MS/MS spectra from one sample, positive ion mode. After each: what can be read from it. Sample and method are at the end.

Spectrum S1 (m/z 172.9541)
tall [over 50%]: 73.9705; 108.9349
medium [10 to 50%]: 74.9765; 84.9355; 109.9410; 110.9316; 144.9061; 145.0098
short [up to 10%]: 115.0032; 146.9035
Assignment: Likely inorganic or metal-containing ion. Retention 131 s.

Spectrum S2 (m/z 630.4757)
tall [over 50%]: 89.0585 [C4H9O2+]
medium [10 to 50%]: 57.0678; 71.0856 [C5H11+]; 73.0628; 85.1019 [C6H13+]; 117.0914 [C6H13O2+]; 133.0835
short [up to 10%]: 113.1308 [C8H17+]; 233.1496; 466.3228
Assignment: Tentatively CCCCCCCCCCCOCCOCCOCCOCCOCCOCCOCCOCCOCCOCCO or a related isomer (C31H64O11, [M+NH4]+). Class: Organooxygen compounds. Retention 147 s.
Ranked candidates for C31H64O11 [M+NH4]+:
  0.59 CCCCCCCCCCCOCCOCCOCCOCCOCCOCCOCCOCCOCCOCCO
  0.41 something else

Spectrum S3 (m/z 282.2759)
tall [over 50%]: 114.0916 [C6H12NO+]; 282.2766 [precursor]
medium [10 to 50%]: 57.0681 [C4H9+]; 71.0870; 83.0864 [C6H11+]; 100.0746 [C5H10NO+]; 111.1155 [C8H15+]; 184.1667; 191.1803; 265.2499 [C18H33O+]
Assignment: Likely formula C18H35NO ([M+H]+, ion C18H36NO+). Retention 181 s.

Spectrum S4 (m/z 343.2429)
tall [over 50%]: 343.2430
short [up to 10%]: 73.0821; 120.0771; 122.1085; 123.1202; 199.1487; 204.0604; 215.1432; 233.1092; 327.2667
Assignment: Tentative composition C17H36NaO5+. Another ion of the same compound would help confirm this. Retention 136 s.

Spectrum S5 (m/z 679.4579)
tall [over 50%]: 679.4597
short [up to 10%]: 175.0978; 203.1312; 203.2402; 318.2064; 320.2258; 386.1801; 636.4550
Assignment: Tentative composition C33H68NaO12+. Another ion of the same compound would help confirm this. Retention 145 s.

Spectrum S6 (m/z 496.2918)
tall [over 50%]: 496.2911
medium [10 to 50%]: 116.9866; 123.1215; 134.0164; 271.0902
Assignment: Tentative composition C28H44NNaO3P+. Another ion of the same compound would help confirm this. Retention 177 s.

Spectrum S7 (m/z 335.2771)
tall [over 50%]: 57.0689 [C4H9+]; 89.0598
medium [10 to 50%]: 67.0532 [C5H7+]; 85.1004 [C6H13+]; 153.1243; 189.1219; 237.1738
short [up to 10%]: 195.1216 [C8H19O5+]; 196.1272; 320.9941
Assignment: Likely formula C18H38O5 ([M+H]+, ion C18H39O5+). Class: Organooxygen compounds. Retention 144 s.
Ranked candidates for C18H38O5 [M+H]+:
  0.46 2-[2-[2-(2-decoxyethoxy)ethoxy]ethoxy]ethanol, CCCCCCCCCCOCCOCCOCCOCCO
  0.04 2-[2-(2-dodecylperoxyethoxy)ethoxy]ethanol, CCCCCCCCCCCCOOCCOCCOCCO
  0.04 CC(C)(C)CCOCCOCCOCCOCCOC(C)(C)C
  0.46 something else

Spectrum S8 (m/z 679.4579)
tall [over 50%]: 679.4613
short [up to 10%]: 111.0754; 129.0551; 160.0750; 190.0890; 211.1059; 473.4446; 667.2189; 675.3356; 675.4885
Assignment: Ion formula C33H68NaO12+; adduct and structure open. Another ion of the same compound would help confirm this. Retention 145 s.

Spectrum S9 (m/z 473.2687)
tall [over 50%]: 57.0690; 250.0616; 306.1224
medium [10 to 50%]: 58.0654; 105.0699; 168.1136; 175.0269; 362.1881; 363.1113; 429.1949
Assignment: Fragments with one fitting formula: 105.0699 C8H9+, 58.0654 C3H8N+, 57.0690 C4H9+. Retention 176 s.

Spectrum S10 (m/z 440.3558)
tall [over 50%]: 89.0592 [C4H9O2+]
medium [10 to 50%]: 57.0683 [C4H9+]; 73.0640 [C4H9O+]; 87.0460; 88.0199; 93.0722; 123.1162 [C9H15+]
short [up to 10%]: 126.0527; 261.1272; 290.2455
Assignment: Likely formula C22H46O7 ([M+NH4]+, ion C22H50NO7+). Class: Organooxygen compounds. This scan alone may not settle the call. Retention 143 s.
Ranked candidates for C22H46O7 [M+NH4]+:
  0.47 CCCCCCCCCCOCCOCCOCCOCCOCCOCCO
  0.04 CC(C)CCCCCCCOCCOCCOCCOCCOCCOCCO
  0.49 something else

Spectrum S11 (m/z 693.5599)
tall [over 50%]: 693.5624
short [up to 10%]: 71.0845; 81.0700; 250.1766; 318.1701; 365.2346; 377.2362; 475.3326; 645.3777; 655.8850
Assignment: Fragments with one fitting formula: 81.0700 C6H9+, 71.0845 C5H11+. Retention 169 s.

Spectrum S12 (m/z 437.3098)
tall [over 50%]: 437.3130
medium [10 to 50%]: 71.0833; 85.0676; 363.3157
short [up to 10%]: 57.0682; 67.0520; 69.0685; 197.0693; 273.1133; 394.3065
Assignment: Precursor loses HNCO to 394.3065. Fragments with one fitting formula: 69.0685 C5H9+, 57.0682 C4H9+. Retention 179 s.

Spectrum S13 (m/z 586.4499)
tall [over 50%]: 586.4533 [precursor]
medium [10 to 50%]: 569.4244 [C29H61O10+]
short [up to 10%]: 71.0840 [C5H11+]; 89.0620; 131.0728; 133.0861 [C6H13O3+]; 177.1104 [C8H17O4+]; 221.1329 [C17H17+]; 243.2341; 570.4197 [C28H60NO10+]
Assignment: Tentatively CCCCCCCCCCCOCCOCCOCCOCCOCCOCCOCCOCCOCCO or a related isomer (C29H60O10, [M+NH4]+). Retention 147 s.
Ranked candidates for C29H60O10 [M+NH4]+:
  0.66 CCCCCCCCCCCOCCOCCOCCOCCOCCOCCOCCOCCOCCO
  0.04 CCCCCCOCCOCCOCCOCCOCCOCCOCCOCCOCCOCCCCC
  0.03 CCCCCCCCCCCCCOCOCOCCOCCOCCOCCOCCOCCOCCO
  0.27 something else

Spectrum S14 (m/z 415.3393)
tall [over 50%]: 57.0347 [C3H5O+]; 57.0690 [C4H9+]
medium [10 to 50%]: 55.0534 [C4H7+]; 67.0356; 71.0850 [C5H11+]; 85.0614; 97.1012 [C7H13+]; 110.1010; 326.3506; 401.8335
Assignment: Tentative composition C24H47O5+. Retention 170 s.
Ranked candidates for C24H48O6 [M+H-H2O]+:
  0.30 3-(2,3-Dihydroxypropoxy)-2-hydroxypropyl stearate, CCCCCCCCCCCCCCCCCC(=O)OCC(O)COCC(O)CO
  0.70 something else

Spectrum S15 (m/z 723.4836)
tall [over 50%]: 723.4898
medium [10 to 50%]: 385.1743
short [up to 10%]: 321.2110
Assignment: Tentative composition C35H72NaO13+. Another ion of the same compound would help confirm this. Retention 145 s.

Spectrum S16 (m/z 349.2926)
tall [over 50%]: 89.0606
medium [10 to 50%]: 57.0704 [C4H9+]; 71.0859 [C5H11+]; 85.1005 [C6H13+]; 133.0862
short [up to 10%]: 90.0617; 99.1147; 117.0895 [C6H13O2+]; 151.0938; 197.1234
Assignment: Ion formula C19H41O5+; adduct and structure open. This scan alone may not settle the call. Retention 151 s.

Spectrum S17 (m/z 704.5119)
tall [over 50%]: 89.0587 [C4H9O2+]; 133.0843 [C6H13O3+]; 704.5125 [precursor]
medium [10 to 50%]: 71.0855 [C5H11+]; 85.0990; 177.1115 [C8H17O4+]; 229.2136 [C14H29O2+]; 273.2399 [C16H33O3+]; 687.4852 [C34H71O13+]; 688.4923
Assignment: Likely formula C34H70O13 ([M+NH4]+, ion C34H74NO13+). Class: Organooxygen compounds. Retention 138 s.
Ranked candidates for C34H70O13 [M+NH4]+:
  0.49 CCCCCCCCCCOCCOCCOCCOCCOCCOCCOCCOCCOCCOCCOCCOCCO
  0.51 something else

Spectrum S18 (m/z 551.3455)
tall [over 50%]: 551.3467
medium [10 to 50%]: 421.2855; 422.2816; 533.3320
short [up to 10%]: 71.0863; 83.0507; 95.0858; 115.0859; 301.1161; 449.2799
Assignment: Precursor loses H2O to 533.3320. Fragments with one fitting formula: 115.0859 C5H11N2O+, 95.0858 C7H11+, 71.0863 C5H11+. Candidate ion formulas, none certain: C33H47N2O5+, score 0.40. Retention 166 s.

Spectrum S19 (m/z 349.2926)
tall [over 50%]: 57.0696 [C4H9+]; 71.0854 [C5H11+]
medium [10 to 50%]: 87.0406; 89.0607
short [up to 10%]: 69.0654; 73.0643; 109.1003 [C8H13+]; 150.0562; 171.9687
Assignment: Tentatively 2-[2-[2-(2-undecoxyethoxy)ethoxy]ethoxy]ethanol, CCCCCCCCCCCOCCOCCOCCOCCO or a related isomer (C19H40O5, [M+H]+). Class: Organooxygen compounds. Retention 151 s.
Ranked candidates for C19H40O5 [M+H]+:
  0.54 2-[2-[2-(2-undecoxyethoxy)ethoxy]ethoxy]ethanol, CCCCCCCCCCCOCCOCCOCCOCCO
  0.04 2-[2-[2-[2-(3-methyldecoxy)ethoxy]ethoxy]ethoxy]ethanol, CCCCCCCC(C)CCOCCOCCOCCOCCO
  0.04 2-[2-[2-[2-(4-methyldecoxy)ethoxy]ethoxy]ethoxy]ethanol, CCCCCCC(C)CCCOCCOCCOCCOCCO
  0.03 1-dodecoxy-3-[2-(2-hydroxyethoxy)ethoxy]propan-2-ol, CCCCCCCCCCCCOCC(O)COCCOCCO
  0.35 something else

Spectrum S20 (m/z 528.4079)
tall [over 50%]: 528.4086 [precursor]
medium [10 to 50%]: 85.1007 [C6H13+]; 89.0584 [C4H9O2+]; 99.1174 [C7H15+]; 177.1138; 178.1078 [C7H16NO4+]; 194.0321; 273.2510; 435.3616; 511.3875 [C26H55O9+]
Assignment: Tentative composition C26H58NO9+. Retention 141 s.

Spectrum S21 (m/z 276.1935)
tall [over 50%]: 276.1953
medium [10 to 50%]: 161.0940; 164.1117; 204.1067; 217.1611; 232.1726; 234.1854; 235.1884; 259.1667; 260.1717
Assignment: Tentative composition C17H26NO2+. This scan alone may not settle the call. Retention 138 s.

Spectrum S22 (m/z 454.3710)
tall [over 50%]: 89.0603 [C4H9O2+]; 133.0852 [C6H13O3+]
medium [10 to 50%]: 57.0703 [C4H9+]; 71.0854 [C5H11+]; 85.1004 [C6H13+]; 87.0444 [C4H7O2+]; 177.1118 [C8H17O4+]; 243.2304 [C15H31O2+]; 283.1725 [C12H27O7+]; 438.3476
Assignment: Tentatively CCCCCCCCCCCOCCOCCOCCOCCOCCOCCO or a related isomer (C23H48O7, [M+NH4]+). Retention 150 s.
Ranked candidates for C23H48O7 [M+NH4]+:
  0.65 CCCCCCCCCCCOCCOCCOCCOCCOCCOCCO
  0.35 something else

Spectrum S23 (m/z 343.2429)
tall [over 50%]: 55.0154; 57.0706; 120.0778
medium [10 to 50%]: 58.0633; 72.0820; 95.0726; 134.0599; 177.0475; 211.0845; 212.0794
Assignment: Ion formula C17H36NaO5+; adduct and structure open. Another ion of the same compound would help confirm this. Much of the strong signal is not assigned to this ion. Retention 136 s.

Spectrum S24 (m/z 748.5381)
tall [over 50%]: 748.5381 [precursor]
short [up to 10%]: 87.0428 [C4H7O2+]; 106.0718; 177.1104 [C8H17O4+]; 221.1331 [C17H17+]; 229.2115; 266.1635; 273.2321; 731.5133 [C36H75O14+]; 732.5396
Assignment: Tentative composition C36H78NO14+. This scan alone may not settle the call. Retention 138 s.
Ranked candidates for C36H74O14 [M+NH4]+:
  0.13 CCCCCCCCCCOCCOCCOCCOCCOCCOCCOCCOCCOCCOCCOCCOCCOCCO
  0.87 something else

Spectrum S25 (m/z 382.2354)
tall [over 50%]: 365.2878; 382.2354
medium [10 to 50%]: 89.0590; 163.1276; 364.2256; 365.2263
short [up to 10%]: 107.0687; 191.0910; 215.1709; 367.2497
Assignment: Tentative composition C24H32NO3+. This scan alone may not settle the call. Retention 135 s.

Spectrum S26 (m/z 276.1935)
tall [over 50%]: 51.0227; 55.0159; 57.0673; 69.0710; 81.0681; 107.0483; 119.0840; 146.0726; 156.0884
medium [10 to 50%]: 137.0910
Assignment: Tentative composition C17H26NO2+. Much of the strong signal is not assigned to this ion. Retention 138 s.

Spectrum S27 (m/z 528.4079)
tall [over 50%]: 57.0691 [C4H9+]; 89.0589 [C4H9O2+]
medium [10 to 50%]: 55.0510; 71.0839 [C5H11+]; 85.1013 [C6H13+]; 87.0432 [C4H7O2+]; 132.0455; 173.1279; 265.1812; 325.2661
Assignment: Tentatively CCCCCCCCCCOCCOCCOCCOCCOCCOCCOCCOCCO or a related isomer (C26H54O9, [M+NH4]+). Retention 141 s.
Ranked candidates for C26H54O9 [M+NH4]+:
  0.66 CCCCCCCCCCOCCOCCOCCOCCOCCOCCOCCOCCO
  0.34 something else

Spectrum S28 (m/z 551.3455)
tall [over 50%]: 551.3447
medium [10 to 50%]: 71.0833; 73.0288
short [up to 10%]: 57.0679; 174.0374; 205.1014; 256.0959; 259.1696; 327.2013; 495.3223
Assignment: Fragments with one fitting formula: 73.0288 C3H5O2+. Retention 167 s.

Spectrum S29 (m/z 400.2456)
tall [over 50%]: 81.0707 [C6H9+]; 150.0540 [C8H8NO2+]
medium [10 to 50%]: 109.0688; 121.0976; 146.0933; 151.0555; 151.1124 [C10H15O+]; 183.0777; 187.0972 [C9H15O4+]; 262.1569
Assignment: Likely formula C24H33NO4 ([M+H]+, ion C24H34NO4+). This scan alone may not settle the call. Retention 135 s.
Ranked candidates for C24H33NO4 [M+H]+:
  0.15 CC(=CCCC(C)=CCc1cc(C(=O)O)ccc1N)CCC=C(C)CCC(=O)O (in silico)
  0.85 something else

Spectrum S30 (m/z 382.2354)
tall [over 50%]: 57.0708 [C4H9+]; 118.0625; 144.0810 [C10H10N+]; 150.0542 [C8H8NO2+]
medium [10 to 50%]: 93.0708 [C7H9+]; 95.0829; 120.0806 [C8H10N+]; 134.0578; 158.0603 [C10H8NO+]; 159.1030
Assignment: Ion formula C24H32NO3+; adduct and structure open. This scan alone may not settle the call. Retention 135 s.

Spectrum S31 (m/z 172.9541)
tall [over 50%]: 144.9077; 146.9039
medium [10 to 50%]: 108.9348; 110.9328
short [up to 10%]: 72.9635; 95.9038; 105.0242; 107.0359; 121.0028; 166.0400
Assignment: Likely inorganic or metal-containing ion. Retention 131 s.

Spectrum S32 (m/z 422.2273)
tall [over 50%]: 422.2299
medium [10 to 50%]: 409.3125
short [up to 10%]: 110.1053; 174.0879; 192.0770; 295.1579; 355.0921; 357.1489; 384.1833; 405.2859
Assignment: Ion formula C24H33NNaO4+; adduct and structure open. Another ion of the same compound would help confirm this. Retention 135 s.

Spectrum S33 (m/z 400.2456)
tall [over 50%]: 400.2501 [precursor]
medium [10 to 50%]: 150.0559 [C8H8NO2+]; 257.1707; 370.7029; 382.2368 [C24H32NO3+]; 383.2377
short [up to 10%]: 203.1865; 214.0844 [C13H12NO2+]; 282.2161; 384.2576
Assignment: Likely formula C24H33NO4 ([M+H]+, ion C24H34NO4+). This scan alone may not settle the call. Retention 135 s.
Ranked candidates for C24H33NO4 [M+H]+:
  0.15 CC(=CCCC(C)=CCc1cc(C(=O)O)ccc1N)CCC=C(C)CCC(=O)O (in silico)
  0.85 something else

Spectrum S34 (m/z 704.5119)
tall [over 50%]: 704.5159 [precursor]
short [up to 10%]: 85.0994 [C6H13+]; 89.0590 [C4H9O2+]; 90.0622; 133.0867 [C6H13O3+]; 177.1127 [C8H17O4+]; 273.2380; 547.3232; 687.4870 [C34H71O13+]; 688.4835 [C33H70NO13+]
Assignment: Tentative composition C34H74NO13+. Class: Organooxygen compounds. Retention 138 s.

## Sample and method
Species: Antarctic bacteria
MS platform: Agilent QTOF
Medium: ISP2
Treatment: untreated control
Data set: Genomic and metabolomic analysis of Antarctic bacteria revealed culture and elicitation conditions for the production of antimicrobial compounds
